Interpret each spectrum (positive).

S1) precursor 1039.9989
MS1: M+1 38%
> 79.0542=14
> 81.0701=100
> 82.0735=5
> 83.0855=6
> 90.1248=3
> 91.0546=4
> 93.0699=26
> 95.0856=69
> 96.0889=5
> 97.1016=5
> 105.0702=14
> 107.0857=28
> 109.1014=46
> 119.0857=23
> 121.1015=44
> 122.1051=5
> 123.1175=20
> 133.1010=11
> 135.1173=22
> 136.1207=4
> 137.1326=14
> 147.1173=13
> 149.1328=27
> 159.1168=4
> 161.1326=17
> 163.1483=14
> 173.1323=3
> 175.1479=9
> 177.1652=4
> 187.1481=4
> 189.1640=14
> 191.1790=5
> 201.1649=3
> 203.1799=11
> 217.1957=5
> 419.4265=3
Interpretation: Low-mass fragments fit 163.1483 C12H19+, 161.1326 C12H17+, 149.1328 C11H17+, 147.1173 C11H15+, 137.1326 C10H17+, 135.1173 C10H15+, 133.1010 C10H13+, 121.1015 C9H13+, 119.0857 C9H11+, 109.1014 C8H13+, 107.0857 C8H11+, 105.0702 C8H9+, 95.0856 C7H11+, 93.0699 C7H9+, 83.0855 C6H11+, 81.0701 C6H9+, 79.0542 C6H7+. Retention 735 s. Collision energy 30.

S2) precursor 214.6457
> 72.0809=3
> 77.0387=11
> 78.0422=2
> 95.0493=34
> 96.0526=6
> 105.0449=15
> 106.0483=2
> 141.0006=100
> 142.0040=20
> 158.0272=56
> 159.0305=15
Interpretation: No annotation. The spectrum may be mixed. Retention 277 s. Collision energy 30.

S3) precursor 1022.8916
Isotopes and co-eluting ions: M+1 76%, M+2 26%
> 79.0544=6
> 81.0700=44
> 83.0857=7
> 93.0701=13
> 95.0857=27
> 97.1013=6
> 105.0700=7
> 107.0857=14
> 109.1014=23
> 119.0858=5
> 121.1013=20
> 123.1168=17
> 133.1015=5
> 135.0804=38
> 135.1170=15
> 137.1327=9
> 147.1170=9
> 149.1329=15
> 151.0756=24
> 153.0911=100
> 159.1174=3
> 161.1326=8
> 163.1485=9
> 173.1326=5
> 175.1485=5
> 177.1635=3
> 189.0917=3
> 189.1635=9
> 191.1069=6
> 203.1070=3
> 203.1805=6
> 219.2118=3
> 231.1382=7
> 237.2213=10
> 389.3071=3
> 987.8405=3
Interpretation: Low-mass fragments fit 163.1485 C12H19+, 161.1326 C12H17+, 153.0911 C9H13O2+, 151.0756 C9H11O2+, 149.1329 C11H17+, 147.1170 C11H15+, 137.1327 C10H17+, 135.1170 C10H15+, 135.0804 C9H11O+, 133.1015 C10H13+, 123.1168 C9H15+, 121.1013 C9H13+, 119.0858 C9H11+, 109.1014 C8H13+, 107.0857 C8H11+, 105.0700 C8H9+, 97.1013 C7H13+, 95.0857 C7H11+, 93.0701 C7H9+, 83.0857 C6H11+, 81.0700 C6H9+, 79.0544 C6H7+. Retention 610 s. Collision energy 30.

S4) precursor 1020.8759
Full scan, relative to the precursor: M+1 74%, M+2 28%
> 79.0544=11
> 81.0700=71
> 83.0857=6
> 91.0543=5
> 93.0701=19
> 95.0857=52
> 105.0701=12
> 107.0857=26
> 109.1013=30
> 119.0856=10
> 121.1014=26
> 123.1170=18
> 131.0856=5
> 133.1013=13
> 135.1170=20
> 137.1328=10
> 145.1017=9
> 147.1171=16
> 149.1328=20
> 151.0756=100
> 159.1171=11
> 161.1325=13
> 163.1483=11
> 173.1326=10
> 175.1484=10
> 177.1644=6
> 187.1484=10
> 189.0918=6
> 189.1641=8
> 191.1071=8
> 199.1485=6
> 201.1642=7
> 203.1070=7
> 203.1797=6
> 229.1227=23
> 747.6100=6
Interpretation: Low-mass fragments fit 173.1326 C13H17+, 163.1483 C12H19+, 161.1325 C12H17+, 159.1171 C12H15+, 151.0756 C9H11O2+, 149.1328 C11H17+, 147.1171 C11H15+, 145.1017 C11H13+, 137.1328 C10H17+, 135.1170 C10H15+, 133.1013 C10H13+, 131.0856 C10H11+, 123.1170 C9H15+, 121.1014 C9H13+, 119.0856 C9H11+, 109.1013 C8H13+, 107.0857 C8H11+, 105.0701 C8H9+, 95.0857 C7H11+, 93.0701 C7H9+, 91.0543 C7H7+, 83.0857 C6H11+, 81.0700 C6H9+, 79.0544 C6H7+. Retention 675 s. Collision energy 30.

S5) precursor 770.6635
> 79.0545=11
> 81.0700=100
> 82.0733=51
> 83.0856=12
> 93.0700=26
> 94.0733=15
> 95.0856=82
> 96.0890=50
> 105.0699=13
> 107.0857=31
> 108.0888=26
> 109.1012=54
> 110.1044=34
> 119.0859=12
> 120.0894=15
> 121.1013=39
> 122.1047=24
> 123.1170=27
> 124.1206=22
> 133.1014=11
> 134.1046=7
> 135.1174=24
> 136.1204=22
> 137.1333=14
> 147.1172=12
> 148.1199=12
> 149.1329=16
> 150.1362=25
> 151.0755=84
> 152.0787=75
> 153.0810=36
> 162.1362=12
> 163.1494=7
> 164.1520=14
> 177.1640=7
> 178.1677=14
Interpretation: Low-mass fragments fit 151.0755 C9H11O2+, 149.1329 C11H17+, 147.1172 C11H15+, 135.1174 C10H15+, 133.1014 C10H13+, 123.1170 C9H15+, 121.1013 C9H13+, 119.0859 C9H11+, 109.1012 C8H13+, 107.0857 C8H11+, 105.0699 C8H9+, 95.0856 C7H11+, 93.0700 C7H9+, 83.0856 C6H11+, 81.0700 C6H9+, 79.0545 C6H7+. Retention 558 s. Collision energy 30.

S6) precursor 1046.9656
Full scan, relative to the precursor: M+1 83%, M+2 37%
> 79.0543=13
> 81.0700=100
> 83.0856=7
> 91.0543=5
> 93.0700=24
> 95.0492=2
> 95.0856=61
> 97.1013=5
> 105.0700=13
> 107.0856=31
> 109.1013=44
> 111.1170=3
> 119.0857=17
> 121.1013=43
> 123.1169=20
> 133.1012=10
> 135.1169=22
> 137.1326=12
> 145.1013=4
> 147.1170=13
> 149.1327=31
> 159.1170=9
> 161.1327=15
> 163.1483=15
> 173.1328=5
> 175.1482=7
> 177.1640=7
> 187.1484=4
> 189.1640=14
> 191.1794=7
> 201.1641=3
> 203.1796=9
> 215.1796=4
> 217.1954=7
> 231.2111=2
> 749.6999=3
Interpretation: Low-mass fragments fit 163.1483 C12H19+, 161.1327 C12H17+, 159.1170 C12H15+, 149.1327 C11H17+, 147.1170 C11H15+, 137.1326 C10H17+, 135.1169 C10H15+, 133.1012 C10H13+, 123.1169 C9H15+, 121.1013 C9H13+, 119.0857 C9H11+, 109.1013 C8H13+, 107.0856 C8H11+, 105.0700 C8H9+, 97.1013 C7H13+, 95.0856 C7H11+, 93.0700 C7H9+, 91.0543 C7H7+, 83.0856 C6H11+, 81.0700 C6H9+, 79.0543 C6H7+. Retention 721 s. Collision energy 30.

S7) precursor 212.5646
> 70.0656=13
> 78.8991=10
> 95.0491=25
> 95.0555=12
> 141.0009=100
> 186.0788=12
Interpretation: Unknown. The spectrum may be mixed. Retention 278 s. Collision energy 30.

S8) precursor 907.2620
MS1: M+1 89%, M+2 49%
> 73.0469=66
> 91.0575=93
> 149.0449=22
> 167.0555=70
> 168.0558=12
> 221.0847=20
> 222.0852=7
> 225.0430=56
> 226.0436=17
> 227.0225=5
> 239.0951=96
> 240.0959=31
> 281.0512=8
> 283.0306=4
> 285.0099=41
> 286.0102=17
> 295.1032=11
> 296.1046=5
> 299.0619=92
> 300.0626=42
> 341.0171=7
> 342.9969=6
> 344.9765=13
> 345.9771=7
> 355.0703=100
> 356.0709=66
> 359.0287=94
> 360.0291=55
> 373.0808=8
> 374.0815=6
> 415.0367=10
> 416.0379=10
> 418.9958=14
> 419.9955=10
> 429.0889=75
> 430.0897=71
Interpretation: Likely siloxane background ion. Retention 474 s. Collision energy 30.

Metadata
Organism: Arabidopsis thaliana
MS platform: Thermo Q Exactive HF hybrid Orbitrap
Method: lipidomics, CSH C18, positive mode
Material: plant tissue
Study: Arabidopsis Nit1 knockout metabolomics
Accession: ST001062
